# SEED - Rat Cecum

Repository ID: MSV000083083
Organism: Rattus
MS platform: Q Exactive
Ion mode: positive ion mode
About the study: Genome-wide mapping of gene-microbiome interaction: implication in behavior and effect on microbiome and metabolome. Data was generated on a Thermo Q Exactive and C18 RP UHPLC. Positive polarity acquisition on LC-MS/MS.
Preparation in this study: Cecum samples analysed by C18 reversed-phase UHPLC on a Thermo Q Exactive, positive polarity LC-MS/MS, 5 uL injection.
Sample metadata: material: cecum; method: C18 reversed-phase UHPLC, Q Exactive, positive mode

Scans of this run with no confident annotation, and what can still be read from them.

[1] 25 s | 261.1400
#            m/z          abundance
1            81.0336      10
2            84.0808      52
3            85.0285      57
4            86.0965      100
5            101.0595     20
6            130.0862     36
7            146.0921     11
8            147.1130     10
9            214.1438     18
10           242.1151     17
Fragments with one fitting formula: 147.1130 C6H15N2O2+, 86.0965 C5H12N+, 84.0808 C5H10N+. Possible markers: 86.0965 (leucine or isoleucine immonium), 84.0808 (lysine or pipecolate immonium). No confident formula. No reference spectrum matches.

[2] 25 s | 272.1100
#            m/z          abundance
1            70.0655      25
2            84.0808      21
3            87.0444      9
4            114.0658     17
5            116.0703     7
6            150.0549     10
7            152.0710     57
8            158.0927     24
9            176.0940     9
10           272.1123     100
Fragments with one fitting formula: 116.0703 C5H10NO2+, 114.0658 C4H8N3O+, 87.0444 C4H7O2+, 84.0808 C5H10N+, 70.0655 C4H8N+. Possible markers: 84.0808 (lysine or pipecolate immonium), 70.0655 (proline immonium). No confident formula. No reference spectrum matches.

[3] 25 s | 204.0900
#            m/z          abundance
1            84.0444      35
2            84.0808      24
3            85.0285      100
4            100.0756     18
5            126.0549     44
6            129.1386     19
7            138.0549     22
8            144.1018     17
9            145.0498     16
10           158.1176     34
Fragments with one fitting formula: 138.0549 C7H8NO2+, 100.0756 C5H10NO+, 84.0808 C5H10N+, 84.0444 C4H6NO+. Possible markers: 84.0808 (lysine or pipecolate immonium), 84.0444 (glutamate or glutamine fragment). No confident formula. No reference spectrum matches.

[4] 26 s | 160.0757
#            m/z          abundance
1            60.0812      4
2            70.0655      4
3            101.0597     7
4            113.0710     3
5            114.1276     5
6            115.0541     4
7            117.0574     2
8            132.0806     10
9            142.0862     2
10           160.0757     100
Likely formula C10H9NO ([M+H]+, ion C10H10NO+).

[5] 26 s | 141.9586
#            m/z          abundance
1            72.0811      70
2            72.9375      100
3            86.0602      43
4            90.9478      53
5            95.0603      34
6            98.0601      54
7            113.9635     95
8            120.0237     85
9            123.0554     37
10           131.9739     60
Likely iron adduct ion: FeC3H4NO2+. A better scan would help confirm this. (p = 0.94)

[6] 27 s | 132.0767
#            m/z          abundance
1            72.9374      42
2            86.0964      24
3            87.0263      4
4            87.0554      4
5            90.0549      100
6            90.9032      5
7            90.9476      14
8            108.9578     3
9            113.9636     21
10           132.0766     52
Likely Creatine, CN(CC(=O)O)C(=N)N (C4H9N3O2, [M+H]+).

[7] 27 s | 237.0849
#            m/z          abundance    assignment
1            58.0657      10           C3H8N+
2            84.0808      6            C5H10N+
3            101.0594     16           C5H9O2+
4            136.0756     4            C8H10NO+
5            137.0702     6            C7H9N2O+
6            138.0550     10           C7H8NO2+ loss of C2H6NNaO2
7            140.0322     27           C4H7NNaO3+ loss of C5H7NO
8            192.0869     5
9            220.0974     15
10           237.0841     100          precursor
Tentative composition C9H14N2NaO4+. Class: Carboxylic acids and derivatives. (p = 0.70)

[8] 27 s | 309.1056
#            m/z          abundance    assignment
1            70.0654      28           C4H8N+
2            84.0809      33           C5H10N+
3            116.0707     9            C5H10NO2+
4            160.0755     15           C10H10NO+
5            197.1855     8
6            213.1240     12           C10H17N2O3+ loss of C2HNaO3
7            261.0852     21           C11H14N2NaO4+ loss of CH4O2
8            291.0959     8            C12H16N2NaO5+ loss of H2O
9            291.1309     8
10           309.1056     100          precursor
Tentative composition C12H18N2NaO6+. This ion alone may not settle the call. (p = 0.75)

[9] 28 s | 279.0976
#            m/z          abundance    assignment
1            70.0654      11           C4H8N+
2            84.0445      19           C4H6NO+
3            84.0809      33           C5H10N+
4            104.0527     17
5            133.0317     20
6            150.0583     27
7            232.0831     19
8            260.0776     11
9            261.0874     32           C13H13N2O4+ loss of H2O
10           279.0972     100          precursor
Tentative composition C13H15N2O5+. This ion alone may not settle the call. (p = 0.80)

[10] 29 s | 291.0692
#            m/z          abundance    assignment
1            70.0652      6            C4H8N+
2            84.0809      21           C5H10N+
3            100.0754     7            C5H10NO+
4            146.0810     7
5            146.0925     5
6            159.0277     100          C5H4N4NaO+
7            160.1560     5
8            174.0391     8            C6H8NO5+
9            191.0788     5            C8H12N2NaO2+ loss of C2N2O3
10           244.2735     5
Likely Inosine, O=c1nc[nH]c2c1ncn2C1OC(CO)C(O)C1O (C10H12N4O5, [M+Na]+). (p = 0.77).
Structure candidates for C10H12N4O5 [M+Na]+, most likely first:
- Inosine, O=c1nc[nH]c2c1ncn2C1OC(CO)C(O)C1O: 0.77
- not listed: 0.23

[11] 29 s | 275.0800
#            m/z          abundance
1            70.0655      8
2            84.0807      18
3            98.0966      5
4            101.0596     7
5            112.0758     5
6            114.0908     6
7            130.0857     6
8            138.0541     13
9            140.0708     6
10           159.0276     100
Fragments with one fitting formula: 140.0708 C7H10NO2+, 101.0596 C5H9O2+, 98.0966 C6H12N+, 84.0807 C5H10N+, 70.0655 C4H8N+. Possible markers: 84.0807 (lysine or pipecolate immonium). No confident formula. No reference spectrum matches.

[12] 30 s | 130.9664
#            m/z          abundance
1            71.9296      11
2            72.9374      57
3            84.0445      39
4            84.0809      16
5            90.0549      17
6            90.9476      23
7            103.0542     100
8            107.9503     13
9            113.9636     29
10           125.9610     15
Likely iron adduct ion: FeC2H5NO2+. (p = 0.97)

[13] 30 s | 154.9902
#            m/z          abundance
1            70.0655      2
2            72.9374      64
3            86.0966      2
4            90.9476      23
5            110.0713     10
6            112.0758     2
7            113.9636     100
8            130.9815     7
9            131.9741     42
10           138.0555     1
Reads as inorganic or metal-containing ion. (p = 0.80)

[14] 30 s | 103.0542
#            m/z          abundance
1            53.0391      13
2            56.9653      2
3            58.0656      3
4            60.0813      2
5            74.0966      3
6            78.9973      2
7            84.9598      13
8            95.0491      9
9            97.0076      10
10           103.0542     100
Composition C8H7+; not identified further. A better scan would help confirm this.

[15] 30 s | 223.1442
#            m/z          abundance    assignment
1            55.0547      25           C4H7+
2            56.9652      15
3            59.0495      4            C3H7O+
4            83.0492      15           C5H7O+
5            84.0807      3
6            101.0596     59           C5H9O2+
7            123.0916     80           C7H11N2+
8            124.0951     3
9            178.0862     2
10           223.1439     100          precursor
Tentative composition C12H19N2O2+. (p = 0.84)

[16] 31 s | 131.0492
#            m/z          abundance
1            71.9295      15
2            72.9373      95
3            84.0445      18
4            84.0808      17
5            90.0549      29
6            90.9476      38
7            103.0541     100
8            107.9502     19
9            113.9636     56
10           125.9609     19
Neutral losses: CO to 103.0541. Fragments with one fitting formula: 103.0541 C8H7+, 84.0808 C5H10N+. Possible markers: 84.0808 (lysine or pipecolate immonium). No confident formula. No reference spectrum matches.

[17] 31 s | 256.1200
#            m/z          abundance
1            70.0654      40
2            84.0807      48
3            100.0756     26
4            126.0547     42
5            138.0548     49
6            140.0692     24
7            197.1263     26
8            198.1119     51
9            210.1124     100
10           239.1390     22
Fragments with one fitting formula: 100.0756 C5H10NO+, 84.0807 C5H10N+, 70.0654 C4H8N+. Possible markers: 84.0807 (lysine or pipecolate immonium), 70.0654 (proline immonium). No confident formula. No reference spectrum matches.

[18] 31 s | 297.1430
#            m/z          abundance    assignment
1            70.0653      7            C4H8N+
2            84.0809      17           C5H10N+
3            85.0841      4
4            101.0600     5            C5H9O2+
5            114.0656     6
6            120.0806     5            C8H10N+
7            192.1011     35           C11H14NO2+
8            237.9536     4
9            297.1441     100          precursor
Tentative composition C14H21N2O5+. A better scan would help confirm this. (p = 0.80).
Structure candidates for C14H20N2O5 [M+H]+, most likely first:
- CC(=O)NC(CCCCn1cc(O)c(=O)cc1C)C(=O)O (in silico): 0.08
- CC(=O)NC(CCCCn1ccc(=O)c(O)c1C)C(=O)O (in silico): 0.03
- CC(=O)NC(CCCCNCC(=O)c1ccco1)C(=O)O (in silico): 0.03
- not listed: 0.86

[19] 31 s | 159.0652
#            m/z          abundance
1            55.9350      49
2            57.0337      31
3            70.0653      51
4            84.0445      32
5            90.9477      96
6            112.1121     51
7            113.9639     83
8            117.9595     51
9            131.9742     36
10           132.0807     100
Reads as inorganic or metal-containing ion. A better scan would help confirm this. (p = 0.78)

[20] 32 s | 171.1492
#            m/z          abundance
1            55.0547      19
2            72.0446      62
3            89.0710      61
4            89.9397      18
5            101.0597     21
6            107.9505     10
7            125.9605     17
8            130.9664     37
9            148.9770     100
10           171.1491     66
Tentative composition C9H19N2O+.

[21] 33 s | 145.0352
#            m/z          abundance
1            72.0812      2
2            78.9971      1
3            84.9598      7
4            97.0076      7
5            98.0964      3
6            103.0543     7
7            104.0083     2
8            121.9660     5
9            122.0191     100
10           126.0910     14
No confident formula. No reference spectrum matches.

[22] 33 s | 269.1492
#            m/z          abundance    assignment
1            55.0546      11           C4H7+
2            69.0450      20           C3H5N2+
3            83.0490      2            C5H7O+
4            84.0809      3            C5H10N+
5            101.0596     14           C5H9O2+
6            110.0714     3
7            168.0650     2            C8H10NO3+
8            169.0972     26           C8H13N2O2+
9            179.1522     2
10           269.1490     100          precursor
Tentative composition C13H21N2O4+. This ion alone may not settle the call. (p = 0.84)

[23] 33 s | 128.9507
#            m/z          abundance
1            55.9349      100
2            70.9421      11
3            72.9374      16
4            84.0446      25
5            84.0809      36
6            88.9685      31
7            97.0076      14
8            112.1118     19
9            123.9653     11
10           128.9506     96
Reads as inorganic or metal-containing ion. (p = 0.80)

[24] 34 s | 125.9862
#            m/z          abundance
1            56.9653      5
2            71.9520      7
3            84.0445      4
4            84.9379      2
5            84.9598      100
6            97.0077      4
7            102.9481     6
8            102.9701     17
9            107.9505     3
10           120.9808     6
Likely calcium adduct ion: CaC3H4NO2+. (p = 0.65)

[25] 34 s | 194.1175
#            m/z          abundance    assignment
1            58.0656      20           C3H8N+
2            84.0806      2
3            107.0490     2
4            132.1349     2
5            135.0440     71           C8H7O2+ loss of C3H9N
6            135.0914     22
7            166.0713     2
8            169.0633     2
9            191.2137     2
10           194.1174     100          precursor
[M]+ of C11H16NO2; best candidate, uncertain: (4-carboxyphenyl)methyl-trimethylazanium, C[N+](C)(C)Cc1ccc(C(=O)O)cc1. (p = 0.55).
Structure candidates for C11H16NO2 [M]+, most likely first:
- (4-carboxyphenyl)methyl-trimethylazanium, C[N+](C)(C)Cc1ccc(C(=O)O)cc1: 0.55
- (3-carboxyphenyl)methyl-trimethylazanium, C[N+](C)(C)Cc1cccc(C(=O)O)c1: 0.06
- not listed: 0.39

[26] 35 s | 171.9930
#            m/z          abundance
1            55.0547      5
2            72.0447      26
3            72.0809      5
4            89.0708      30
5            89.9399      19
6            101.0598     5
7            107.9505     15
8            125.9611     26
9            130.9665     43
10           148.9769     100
Reads as inorganic or metal-containing ion. (p = 0.80)

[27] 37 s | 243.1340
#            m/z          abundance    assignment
1            80.0496      6            C5H6N+
2            82.0651      8            C5H8N+
3            83.0604      7            C4H7N2+
4            84.0444      8            C4H6NO+
5            86.0963      35           C5H12N+
6            132.1020     21           C6H14NO2+
7            154.0862     7            C8H12NO2+ loss of C3H7NO2
8            156.1379     11           C9H18NO+ loss of C2HNO3
9            197.1283     9            C10H17N2O2+ loss of CH2O2
10           243.1331     100          precursor
Composition C11H19N2O4+; not identified further. Class: Carboxylic acids and derivatives. A better scan would help confirm this. (p = 0.96)

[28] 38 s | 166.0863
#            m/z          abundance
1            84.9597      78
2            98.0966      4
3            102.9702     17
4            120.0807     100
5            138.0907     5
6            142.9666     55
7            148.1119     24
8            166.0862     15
Likely Phenylalanine, NC(Cc1ccccc1)C(=O)O (C9H11NO2, [M+H]+). Much of the strong signal is not assigned to this ion.

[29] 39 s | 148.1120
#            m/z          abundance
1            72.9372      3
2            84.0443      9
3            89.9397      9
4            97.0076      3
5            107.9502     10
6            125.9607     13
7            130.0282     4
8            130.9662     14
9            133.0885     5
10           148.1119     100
Tentative composition C10H14N+. This ion alone may not settle the call.

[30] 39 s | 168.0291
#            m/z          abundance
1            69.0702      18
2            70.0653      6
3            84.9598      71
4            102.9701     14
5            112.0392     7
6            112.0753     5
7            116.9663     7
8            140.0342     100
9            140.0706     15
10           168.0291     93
[M+H]+ of C7H5NO4; a weak lead is 2,6-Pyridinedicarboxylic acid, O=C(O)c1cccc(C(=O)O)n1 or something close to it.
